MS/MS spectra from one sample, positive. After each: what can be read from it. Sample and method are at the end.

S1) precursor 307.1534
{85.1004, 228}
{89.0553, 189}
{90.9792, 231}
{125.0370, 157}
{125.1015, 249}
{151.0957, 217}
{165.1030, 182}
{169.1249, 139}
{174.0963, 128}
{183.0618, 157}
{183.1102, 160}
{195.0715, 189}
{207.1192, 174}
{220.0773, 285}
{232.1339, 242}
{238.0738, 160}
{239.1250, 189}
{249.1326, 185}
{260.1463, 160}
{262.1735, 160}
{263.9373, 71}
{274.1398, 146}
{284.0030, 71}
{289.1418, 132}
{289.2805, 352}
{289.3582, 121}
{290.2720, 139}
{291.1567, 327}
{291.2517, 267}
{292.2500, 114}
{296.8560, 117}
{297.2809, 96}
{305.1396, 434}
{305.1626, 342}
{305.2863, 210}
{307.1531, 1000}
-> Tentative composition C15H24NaO5+. This scan alone may not settle the call. Much of the strong signal is not assigned to this ion. Retention time: 582 s.

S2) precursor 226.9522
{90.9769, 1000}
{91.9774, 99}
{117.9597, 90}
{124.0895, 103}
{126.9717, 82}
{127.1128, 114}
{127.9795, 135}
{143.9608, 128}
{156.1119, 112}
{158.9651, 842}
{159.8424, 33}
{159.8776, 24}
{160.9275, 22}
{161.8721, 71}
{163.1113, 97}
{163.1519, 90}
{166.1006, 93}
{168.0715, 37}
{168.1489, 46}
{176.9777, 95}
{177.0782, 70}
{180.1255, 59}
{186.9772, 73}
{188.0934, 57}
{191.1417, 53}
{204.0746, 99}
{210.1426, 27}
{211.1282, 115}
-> Likely salt cluster ion: C3HO4F3Na3+. This scan alone may not settle the call. (p = 0.95). Retention time: 596 s.

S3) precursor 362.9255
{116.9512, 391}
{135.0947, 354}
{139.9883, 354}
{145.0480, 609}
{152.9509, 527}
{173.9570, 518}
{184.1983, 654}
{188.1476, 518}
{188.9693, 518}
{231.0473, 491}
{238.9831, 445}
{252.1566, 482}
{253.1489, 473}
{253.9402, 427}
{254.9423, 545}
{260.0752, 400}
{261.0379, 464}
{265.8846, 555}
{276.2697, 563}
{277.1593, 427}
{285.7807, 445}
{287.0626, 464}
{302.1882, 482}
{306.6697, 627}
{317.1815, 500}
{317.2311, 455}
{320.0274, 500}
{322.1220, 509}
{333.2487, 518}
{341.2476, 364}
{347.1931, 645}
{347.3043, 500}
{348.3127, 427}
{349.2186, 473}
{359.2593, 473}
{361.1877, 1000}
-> Likely inorganic or metal-containing ion. This scan alone may not settle the call. (p = 0.52). Retention time: 598 s.

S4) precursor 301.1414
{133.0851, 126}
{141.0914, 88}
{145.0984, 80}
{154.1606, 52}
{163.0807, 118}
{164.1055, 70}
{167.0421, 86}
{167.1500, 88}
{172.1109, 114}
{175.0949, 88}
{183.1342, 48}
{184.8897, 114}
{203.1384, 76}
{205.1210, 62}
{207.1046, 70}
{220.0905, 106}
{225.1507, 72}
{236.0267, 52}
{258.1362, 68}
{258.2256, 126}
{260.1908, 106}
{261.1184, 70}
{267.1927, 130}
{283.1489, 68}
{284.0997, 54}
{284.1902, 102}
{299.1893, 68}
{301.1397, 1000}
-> Tentative composition C16H22NaO4+. This scan alone may not settle the call. Retention time: 585 s.

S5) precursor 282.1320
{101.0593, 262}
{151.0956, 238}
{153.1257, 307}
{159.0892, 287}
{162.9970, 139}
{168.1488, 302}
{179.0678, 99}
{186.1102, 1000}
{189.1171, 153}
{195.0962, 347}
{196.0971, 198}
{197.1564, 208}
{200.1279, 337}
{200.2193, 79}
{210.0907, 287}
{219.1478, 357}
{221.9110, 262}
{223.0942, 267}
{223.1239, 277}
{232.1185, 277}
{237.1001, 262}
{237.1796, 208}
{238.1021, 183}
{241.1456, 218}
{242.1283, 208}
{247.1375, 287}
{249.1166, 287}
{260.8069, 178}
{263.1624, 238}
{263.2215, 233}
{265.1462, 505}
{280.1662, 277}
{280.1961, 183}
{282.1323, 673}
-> Tentative composition C12H21NNaO5+. Retention time: 592 s.

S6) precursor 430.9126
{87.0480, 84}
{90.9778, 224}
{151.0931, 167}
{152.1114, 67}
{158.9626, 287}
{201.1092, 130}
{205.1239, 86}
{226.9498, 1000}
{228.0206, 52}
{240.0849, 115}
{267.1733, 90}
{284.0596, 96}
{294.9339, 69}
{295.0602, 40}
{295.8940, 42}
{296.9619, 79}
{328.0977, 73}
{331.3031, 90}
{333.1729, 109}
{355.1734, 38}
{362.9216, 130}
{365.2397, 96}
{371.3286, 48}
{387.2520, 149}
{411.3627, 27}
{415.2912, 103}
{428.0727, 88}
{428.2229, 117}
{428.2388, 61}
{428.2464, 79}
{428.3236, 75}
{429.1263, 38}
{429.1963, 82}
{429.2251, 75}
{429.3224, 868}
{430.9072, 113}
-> Likely inorganic or metal-containing ion. This scan alone may not settle the call. (p = 0.74). Retention time: 595 s.

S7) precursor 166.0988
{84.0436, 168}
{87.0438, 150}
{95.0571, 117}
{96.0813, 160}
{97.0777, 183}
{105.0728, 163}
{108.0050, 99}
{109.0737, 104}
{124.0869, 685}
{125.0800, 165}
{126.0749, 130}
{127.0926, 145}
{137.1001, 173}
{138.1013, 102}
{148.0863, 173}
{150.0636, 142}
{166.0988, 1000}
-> Tentative composition C8H12N3O+. This scan alone may not settle the call. Retention time: 588 s.

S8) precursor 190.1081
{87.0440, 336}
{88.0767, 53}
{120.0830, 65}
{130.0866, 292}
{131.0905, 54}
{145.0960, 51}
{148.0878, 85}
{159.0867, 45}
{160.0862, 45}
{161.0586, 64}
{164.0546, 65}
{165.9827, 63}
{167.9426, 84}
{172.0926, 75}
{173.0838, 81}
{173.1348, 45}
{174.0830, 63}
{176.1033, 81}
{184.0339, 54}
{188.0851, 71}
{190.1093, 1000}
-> Neutral losses: C2H4O2 to 130.0866. Ranked ion formulas (unconfirmed): C8H16NO4+ 0.50. The first would be C8H15NO4 as [M+H]+. If C8H16NO4+: main product ions: 130.0866 C6H12NO2+, 88.0767 C4H10NO+, 87.0440 C4H7O2+. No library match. Retention time: 586 s.

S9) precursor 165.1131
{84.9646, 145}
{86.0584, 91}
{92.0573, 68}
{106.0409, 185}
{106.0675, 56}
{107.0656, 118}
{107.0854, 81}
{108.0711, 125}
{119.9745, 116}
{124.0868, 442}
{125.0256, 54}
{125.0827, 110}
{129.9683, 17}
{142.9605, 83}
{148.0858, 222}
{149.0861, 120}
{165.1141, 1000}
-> The ion is C8H13N4+. This scan alone may not settle the call. Retention time: 598 s.

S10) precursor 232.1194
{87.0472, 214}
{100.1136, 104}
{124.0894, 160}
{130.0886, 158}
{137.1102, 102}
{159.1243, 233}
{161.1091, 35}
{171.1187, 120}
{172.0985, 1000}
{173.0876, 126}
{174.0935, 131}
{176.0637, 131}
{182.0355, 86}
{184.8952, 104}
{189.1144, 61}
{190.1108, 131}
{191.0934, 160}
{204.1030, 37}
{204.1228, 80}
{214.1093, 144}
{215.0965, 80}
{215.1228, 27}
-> Tentative composition C10H18NO5+. This scan alone may not settle the call. Retention time: 591 s.

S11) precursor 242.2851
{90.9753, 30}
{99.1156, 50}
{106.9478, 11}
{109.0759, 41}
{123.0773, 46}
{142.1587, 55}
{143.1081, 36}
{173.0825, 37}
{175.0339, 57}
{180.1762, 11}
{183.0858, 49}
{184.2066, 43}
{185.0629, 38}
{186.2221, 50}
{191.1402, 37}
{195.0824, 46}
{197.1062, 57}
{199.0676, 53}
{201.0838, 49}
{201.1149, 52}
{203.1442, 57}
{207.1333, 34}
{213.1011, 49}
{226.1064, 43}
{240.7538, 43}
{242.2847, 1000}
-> Tentative composition C16H36N+. Retention time: 592 s.

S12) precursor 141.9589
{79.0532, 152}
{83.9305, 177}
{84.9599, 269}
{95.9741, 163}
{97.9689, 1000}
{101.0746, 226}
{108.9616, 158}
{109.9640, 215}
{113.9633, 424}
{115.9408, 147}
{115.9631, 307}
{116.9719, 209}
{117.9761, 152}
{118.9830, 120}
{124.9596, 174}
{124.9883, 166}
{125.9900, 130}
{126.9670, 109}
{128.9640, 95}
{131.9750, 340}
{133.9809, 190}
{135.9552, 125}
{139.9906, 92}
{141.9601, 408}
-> Tentative composition C4NO3S+. This ion alone may not settle the call. Much of the strong signal is not assigned to this ion. Retention time: 600 s.

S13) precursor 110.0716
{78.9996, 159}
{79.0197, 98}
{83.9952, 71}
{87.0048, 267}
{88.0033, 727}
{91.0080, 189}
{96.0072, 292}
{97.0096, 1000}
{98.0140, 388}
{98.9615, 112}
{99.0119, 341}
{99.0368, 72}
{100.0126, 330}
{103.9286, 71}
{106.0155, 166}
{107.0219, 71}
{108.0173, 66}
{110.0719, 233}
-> Tentative composition C5H8N3+. This scan alone may not settle the call. Much of the strong signal is not assigned to this ion. Retention time: 598 s.

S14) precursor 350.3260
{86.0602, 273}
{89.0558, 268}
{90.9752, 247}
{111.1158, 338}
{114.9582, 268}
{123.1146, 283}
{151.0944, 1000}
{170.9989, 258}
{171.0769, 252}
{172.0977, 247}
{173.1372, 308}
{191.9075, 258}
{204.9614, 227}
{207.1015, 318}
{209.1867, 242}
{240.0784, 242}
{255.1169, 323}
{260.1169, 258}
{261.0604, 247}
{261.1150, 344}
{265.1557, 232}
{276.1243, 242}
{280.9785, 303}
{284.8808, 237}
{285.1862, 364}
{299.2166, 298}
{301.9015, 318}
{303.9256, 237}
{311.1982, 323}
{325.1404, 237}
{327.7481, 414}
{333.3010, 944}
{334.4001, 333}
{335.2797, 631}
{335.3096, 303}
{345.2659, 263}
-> Tentative composition C19H44NO4+. The call may need more than this one scan. Much of the strong signal is not assigned to this ion. Retention time: 598 s.

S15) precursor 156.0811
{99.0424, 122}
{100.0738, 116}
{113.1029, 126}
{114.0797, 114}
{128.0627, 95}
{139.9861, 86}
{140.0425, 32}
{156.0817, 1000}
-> Tentative composition C11H10N+. This scan alone may not settle the call. Retention time: 591 s.

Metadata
Listed for the study as a whole: Homo sapiens, environmental samples
MS platform: maXis
Preparation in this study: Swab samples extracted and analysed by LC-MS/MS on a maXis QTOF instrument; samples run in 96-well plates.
Material: house wall surface
Study: Amazon skin and environmental samples
